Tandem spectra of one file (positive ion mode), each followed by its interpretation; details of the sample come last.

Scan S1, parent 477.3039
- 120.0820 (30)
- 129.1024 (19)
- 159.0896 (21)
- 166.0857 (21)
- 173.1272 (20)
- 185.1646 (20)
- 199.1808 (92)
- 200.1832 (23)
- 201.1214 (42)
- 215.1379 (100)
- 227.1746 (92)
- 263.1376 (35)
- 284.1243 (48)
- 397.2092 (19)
Low-mass fragments fit 129.1024 C6H13N2O+. Eluted at 3.8 min.

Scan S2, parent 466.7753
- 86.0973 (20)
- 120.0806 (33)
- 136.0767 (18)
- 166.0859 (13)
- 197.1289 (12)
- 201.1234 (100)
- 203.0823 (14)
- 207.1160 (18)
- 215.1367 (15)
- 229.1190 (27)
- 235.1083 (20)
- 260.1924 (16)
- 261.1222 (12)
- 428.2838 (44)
Low-mass fragments fit 120.0806 C8H10N+. Often a marker: 120.0806 (phenylalanine immonium); isomers are possible. Eluted at 3.8 min.

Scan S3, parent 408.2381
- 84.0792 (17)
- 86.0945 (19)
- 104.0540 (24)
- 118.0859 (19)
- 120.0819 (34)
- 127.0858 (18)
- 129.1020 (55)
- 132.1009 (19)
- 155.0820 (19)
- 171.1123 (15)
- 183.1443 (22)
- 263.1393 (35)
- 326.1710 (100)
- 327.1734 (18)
Low-mass fragments fit 171.1123 C8H15N2O2+, 129.1020 C6H13N2O+, 118.0859 C5H12NO2+. Eluted at 3.9 min.

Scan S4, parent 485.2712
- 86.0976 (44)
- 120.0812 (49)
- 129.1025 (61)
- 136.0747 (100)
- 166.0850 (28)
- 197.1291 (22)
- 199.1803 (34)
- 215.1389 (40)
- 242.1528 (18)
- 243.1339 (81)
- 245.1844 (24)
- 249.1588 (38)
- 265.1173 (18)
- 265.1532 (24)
Low-mass fragments fit 129.1025 C6H13N2O+. Eluted at 3.9 min.

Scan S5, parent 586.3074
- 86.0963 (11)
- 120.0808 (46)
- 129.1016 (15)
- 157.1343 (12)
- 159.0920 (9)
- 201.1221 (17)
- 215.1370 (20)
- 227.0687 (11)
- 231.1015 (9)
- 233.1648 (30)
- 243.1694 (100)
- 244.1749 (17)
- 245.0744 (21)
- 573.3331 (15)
Low-mass fragments fit 159.0920 C10H11N2+, 120.0808 C8H10N+, 86.0963 C5H12N+. Often a marker: 120.0808 (phenylalanine immonium); isomers are possible. Eluted at 3.9 min.

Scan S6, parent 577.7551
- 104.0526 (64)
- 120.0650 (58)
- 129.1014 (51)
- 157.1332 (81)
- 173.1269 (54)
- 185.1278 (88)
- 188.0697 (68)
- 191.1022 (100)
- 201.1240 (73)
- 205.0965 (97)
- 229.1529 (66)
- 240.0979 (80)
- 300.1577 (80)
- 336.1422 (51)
Low-mass fragments fit 157.1332 C8H17N2O+, 120.0650 C4H10NO3+. Eluted at 3.9 min.

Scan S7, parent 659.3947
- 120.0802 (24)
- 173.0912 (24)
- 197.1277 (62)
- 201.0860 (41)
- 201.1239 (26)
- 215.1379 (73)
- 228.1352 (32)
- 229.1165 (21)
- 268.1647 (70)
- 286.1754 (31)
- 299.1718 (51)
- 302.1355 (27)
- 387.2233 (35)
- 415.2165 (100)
Low-mass fragments fit 173.0912 C7H13N2O3+, 120.0802 C8H10N+. Often a marker: 120.0802 (phenylalanine immonium); isomers are possible. Eluted at 3.9 min.

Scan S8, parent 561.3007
- 101.0718 (66)
- 120.0804 (73) [C8H10N+]
- 143.1176 (100) [C7H15N2O+]
- 159.0914 (58) [C10H11N2+]
- 185.0908 (65) [C8H13N2O3+]
- 201.1223 (58) [C9H17N2O3+]
- 217.1330 (75) [C13H17N2O+]
- 223.1078 (56) [C11H15N2O3+]
- 245.1266 (54) [C12H15N5O+•]
- 248.1400 (45) [C15H20O3+•]
- 263.1391 (56) [C14H19N2O3+]
- 299.1684 (96)
- 332.1604 (61) [C17H22N3O4+]
- 415.2493 (52) [C26H31N4O+ (loss of CH10N2O6)]
Tentative composition C27H41N6O7+. This spectrum alone may not be enough to confirm it. (p = 0.64). Eluted at 3.9 min.
Ranked candidates for C27H40N6O7 [M+H]+: 8% CC(C)CC(NC(=O)CN)C(=O)NC(CCC(N)=O)C(=O)NC(Cc1ccccc1)C(=O)N1CCCC1C(=O)O (in silico); 3% CCC(C)C(NC(=O)CN)C(=O)NC(CCC(N)=O)C(=O)NC(Cc1ccccc1)C(=O)N1CCCC1C(=O)O (in silico); 89% none of these

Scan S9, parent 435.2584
- 86.0977 (54)
- 120.0801 (68) [C8H10N+]
- 143.1174 (100) [C7H15N2O+]
- 157.0976 (50) [C7H13N2O2+]
- 159.0911 (30) [C10H11N2+]
- 166.0849 (68)
- 171.1129 (57) [C8H15N2O2+]
- 201.1225 (25) [C9H17N2O3+]
- 229.1549 (28) [C11H21N2O3+]
- 263.1411 (47)
- 270.1811 (38) [C13H24N3O3+ (loss of C9H11NO2)]
- 274.1191 (37)
- 279.1686 (61) [C15H23N2O3+ (loss of C7H12N2O2)]
- 425.7728 (24)
Tentative composition C22H35N4O5+. (p = 0.54). Eluted at 3.9 min.

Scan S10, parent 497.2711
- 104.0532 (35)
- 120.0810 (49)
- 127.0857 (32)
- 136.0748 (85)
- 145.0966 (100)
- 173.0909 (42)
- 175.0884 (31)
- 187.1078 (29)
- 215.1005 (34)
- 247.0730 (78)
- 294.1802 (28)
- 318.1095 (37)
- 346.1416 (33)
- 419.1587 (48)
Low-mass fragments fit 145.0966 C6H13N2O2+, 120.0810 C8H10N+. Often a marker: 120.0810 (phenylalanine immonium); isomers are possible. Eluted at 4.0 min.

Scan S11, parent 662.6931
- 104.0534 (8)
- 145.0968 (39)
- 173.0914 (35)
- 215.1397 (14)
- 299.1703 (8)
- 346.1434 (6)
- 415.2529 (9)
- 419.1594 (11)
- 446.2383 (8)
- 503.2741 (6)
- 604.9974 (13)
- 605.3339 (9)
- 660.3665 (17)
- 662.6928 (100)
Low-mass fragments fit 173.0914 C7H13N2O3+, 145.0968 C6H13N2O2+. Eluted at 4.0 min.

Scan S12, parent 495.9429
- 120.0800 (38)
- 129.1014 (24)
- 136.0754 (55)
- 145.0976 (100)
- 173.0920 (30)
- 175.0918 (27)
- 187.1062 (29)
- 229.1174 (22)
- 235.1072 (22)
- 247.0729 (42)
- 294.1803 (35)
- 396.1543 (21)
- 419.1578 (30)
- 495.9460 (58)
Low-mass fragments fit 173.0920 C7H13N2O3+, 136.0754 C8H10NO+, 120.0800 C8H10N+. Often a marker: 136.0754 (tyrosine immonium), 120.0800 (phenylalanine immonium); isomers are possible. Eluted at 4.0 min.

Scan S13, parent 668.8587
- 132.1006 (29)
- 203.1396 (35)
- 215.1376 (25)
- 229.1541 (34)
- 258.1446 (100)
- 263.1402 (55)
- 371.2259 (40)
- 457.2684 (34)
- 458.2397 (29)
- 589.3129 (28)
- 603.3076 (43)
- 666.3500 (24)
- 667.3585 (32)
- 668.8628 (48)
No annotation. Eluted at 4.0 min.

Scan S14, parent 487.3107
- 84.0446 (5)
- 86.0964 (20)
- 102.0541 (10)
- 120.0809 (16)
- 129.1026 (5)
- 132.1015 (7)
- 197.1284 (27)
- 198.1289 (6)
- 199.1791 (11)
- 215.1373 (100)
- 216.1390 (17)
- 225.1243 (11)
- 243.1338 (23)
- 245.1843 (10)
The ion is C23H43N4O7+. Eluted at 4.0 min.

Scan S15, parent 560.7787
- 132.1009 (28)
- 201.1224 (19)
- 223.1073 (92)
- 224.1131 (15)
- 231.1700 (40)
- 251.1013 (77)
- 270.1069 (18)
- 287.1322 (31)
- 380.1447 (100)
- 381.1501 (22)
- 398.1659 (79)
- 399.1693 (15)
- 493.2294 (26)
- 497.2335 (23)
No annotation. Eluted at 4.1 min.

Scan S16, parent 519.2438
- 86.0961 (21) [C5H12N+]
- 120.0806 (100) [C8H10N+]
- 127.0864 (26) [C6H11N2O+]
- 136.0742 (52) [C6H8N4+•]
- 159.0891 (24)
- 185.0914 (16) [C8H13N2O3+]
- 213.0861 (29) [C9H13N2O4+]
- 215.1364 (39)
- 258.1571 (16)
- 265.1179 (31) [C13H17N2O4+]
- 270.1071 (15) [C11H16N3O5+]
- 287.1322 (33)
- 293.1132 (24) [C14H17N2O5+]
- 398.1664 (24) [C18H26N2O8+•]
Tentative composition C25H35N4O8+. This scan alone may not settle the call. (p = 0.73). Eluted at 4.1 min.
Ranked candidates for C25H36N4O9 [M+H-H2O]+: 10% CCC(C)C(NC(=O)C(CCC(=O)O)NC(=O)C(CCC(=O)O)NC(=O)C(N)Cc1ccccc1)C(=O)O; 90% none of these

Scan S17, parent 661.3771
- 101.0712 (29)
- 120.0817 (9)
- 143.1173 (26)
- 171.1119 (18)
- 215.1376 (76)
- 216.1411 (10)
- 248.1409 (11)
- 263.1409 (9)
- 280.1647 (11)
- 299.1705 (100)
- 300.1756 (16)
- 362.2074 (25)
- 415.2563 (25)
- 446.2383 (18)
Low-mass fragments fit 143.1173 C7H15N2O+, 101.0712 C4H9N2O+. Eluted at 4.1 min.

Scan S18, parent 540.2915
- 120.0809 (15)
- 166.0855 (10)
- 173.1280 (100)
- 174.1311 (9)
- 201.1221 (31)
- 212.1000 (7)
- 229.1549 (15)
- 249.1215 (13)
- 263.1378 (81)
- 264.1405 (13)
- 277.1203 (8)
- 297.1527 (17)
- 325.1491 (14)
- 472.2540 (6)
Low-mass fragments fit 173.1280 C8H17N2O2+, 120.0809 C8H10N+. Eluted at 4.1 min.

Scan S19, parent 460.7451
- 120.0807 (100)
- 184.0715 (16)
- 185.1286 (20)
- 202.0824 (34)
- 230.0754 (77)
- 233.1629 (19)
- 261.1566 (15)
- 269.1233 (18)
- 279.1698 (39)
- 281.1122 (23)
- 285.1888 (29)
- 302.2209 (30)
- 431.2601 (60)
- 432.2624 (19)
Low-mass fragments fit 120.0807 C8H10N+. Often a marker: 120.0807 (phenylalanine immonium); isomers are possible. Eluted at 4.1 min.

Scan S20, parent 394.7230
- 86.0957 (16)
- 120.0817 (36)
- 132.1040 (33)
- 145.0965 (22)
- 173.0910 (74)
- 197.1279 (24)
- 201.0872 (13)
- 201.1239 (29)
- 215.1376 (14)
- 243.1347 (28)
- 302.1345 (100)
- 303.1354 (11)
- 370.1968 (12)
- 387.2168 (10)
Low-mass fragments fit 173.0910 C7H13N2O3+, 145.0965 C6H13N2O2+, 86.0957 C5H12N+. Often a marker: 86.0957 (leucine or isoleucine immonium); isomers are possible. Eluted at 4.2 min.

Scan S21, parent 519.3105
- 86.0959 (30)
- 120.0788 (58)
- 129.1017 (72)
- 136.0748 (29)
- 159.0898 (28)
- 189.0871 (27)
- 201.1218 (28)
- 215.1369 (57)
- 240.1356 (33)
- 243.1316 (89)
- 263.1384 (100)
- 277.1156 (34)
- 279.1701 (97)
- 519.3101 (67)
Low-mass fragments fit 129.1017 C6H13N2O+, 86.0959 C5H12N+. Often a marker: 86.0959 (leucine or isoleucine immonium); isomers are possible. Eluted at 4.2 min.

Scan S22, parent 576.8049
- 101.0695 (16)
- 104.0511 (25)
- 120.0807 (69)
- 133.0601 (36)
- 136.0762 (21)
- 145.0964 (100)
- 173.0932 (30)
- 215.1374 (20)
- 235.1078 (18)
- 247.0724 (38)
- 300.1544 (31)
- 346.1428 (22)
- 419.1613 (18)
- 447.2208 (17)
Low-mass fragments fit 145.0964 C6H13N2O2+, 120.0807 C8H10N+. Often a marker: 120.0807 (phenylalanine immonium); isomers are possible. Eluted at 4.2 min.

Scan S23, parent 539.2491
- 120.0800 (56) [C8H10N+]
- 129.1012 (16) [C6H13N2O+]
- 136.0756 (15) [C8H10NO+]
- 166.0883 (10)
- 186.0926 (13)
- 201.1209 (8)
- 204.0994 (7)
- 212.1008 (12)
- 229.1541 (13) [C11H21N2O3+]
- 231.1109 (23)
- 249.1232 (34) [C13H17N2O3+]
- 250.1283 (8)
- 263.1382 (100) [C14H19N2O3+]
- 264.1420 (18)
Tentative composition C28H35N4O7+. (p = 0.79). Eluted at 4.2 min.

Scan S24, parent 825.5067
- 227.1740 (12)
- 284.1230 (17) [C12H18N3O5+]
- 340.2599 (4)
- 369.2122 (5)
- 397.2092 (17) [C19H25N8O2+]
- 398.2086 (4)
- 486.2543 (100) [C21H36N5O8+]
- 487.2573 (26)
- 510.2916 (3)
- 599.3397 (15)
- 600.3375 (8) [C30H50NO11+]
- 623.3737 (9) [C30H51N6O8+]
- 736.4559 (6) [C36H62N7O9+ (loss of C3H7NO2)]
- 825.5058 (22) [C39H69N8O11+ precursor]
Tentative composition C39H69N8O11+. (p = 0.76). Eluted at 4.2 min.

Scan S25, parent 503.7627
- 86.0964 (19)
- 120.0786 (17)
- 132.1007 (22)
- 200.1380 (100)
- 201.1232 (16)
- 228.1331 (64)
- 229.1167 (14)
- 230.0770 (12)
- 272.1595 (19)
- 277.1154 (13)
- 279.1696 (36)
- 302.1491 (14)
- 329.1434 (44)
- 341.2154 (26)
Low-mass fragments fit 86.0964 C5H12N+. Often a marker: 86.0964 (leucine or isoleucine immonium); isomers are possible. Eluted at 4.2 min.

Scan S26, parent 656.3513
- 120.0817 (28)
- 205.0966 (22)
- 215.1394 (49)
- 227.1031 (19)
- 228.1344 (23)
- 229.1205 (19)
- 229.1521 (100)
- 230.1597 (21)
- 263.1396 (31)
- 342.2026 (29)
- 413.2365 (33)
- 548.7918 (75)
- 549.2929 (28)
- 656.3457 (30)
No annotation. Eluted at 4.2 min.

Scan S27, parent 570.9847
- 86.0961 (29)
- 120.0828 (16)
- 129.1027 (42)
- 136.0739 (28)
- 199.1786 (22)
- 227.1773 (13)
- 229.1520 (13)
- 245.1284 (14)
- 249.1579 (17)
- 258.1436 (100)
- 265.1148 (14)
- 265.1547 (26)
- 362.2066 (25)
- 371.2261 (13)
Low-mass fragments fit 86.0961 C5H12N+. Often a marker: 86.0961 (leucine or isoleucine immonium); isomers are possible. Eluted at 4.2 min.

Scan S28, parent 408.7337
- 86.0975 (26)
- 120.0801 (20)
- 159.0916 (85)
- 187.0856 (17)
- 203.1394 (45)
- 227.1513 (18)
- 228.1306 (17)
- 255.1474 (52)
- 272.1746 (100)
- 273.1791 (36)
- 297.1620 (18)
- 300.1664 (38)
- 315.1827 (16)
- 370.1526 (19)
Low-mass fragments fit 159.0916 C10H11N2+, 120.0801 C8H10N+. Often a marker: 159.0916 (tryptophan immonium), 120.0801 (phenylalanine immonium); isomers are possible. Eluted at 4.3 min.

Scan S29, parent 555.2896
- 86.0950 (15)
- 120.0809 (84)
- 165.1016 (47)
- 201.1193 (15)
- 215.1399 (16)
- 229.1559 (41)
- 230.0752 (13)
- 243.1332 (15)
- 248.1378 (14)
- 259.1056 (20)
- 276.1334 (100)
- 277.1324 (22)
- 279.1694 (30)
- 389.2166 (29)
Low-mass fragments fit 165.1016 C9H13N2O+, 120.0809 C8H10N+. Often a marker: 120.0809 (phenylalanine immonium); isomers are possible. Eluted at 4.3 min.

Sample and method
Species: Homo sapiens
Instrument: maXis
This injection: method: Bruker maXis Impact II, C18 reversed-phase LC-MS/MS; material: sputum; extract: ethyl acetate and methanol; clinical group: cystic fibrosis
Title: Longitudinal CF Sputum Samples
MassIVE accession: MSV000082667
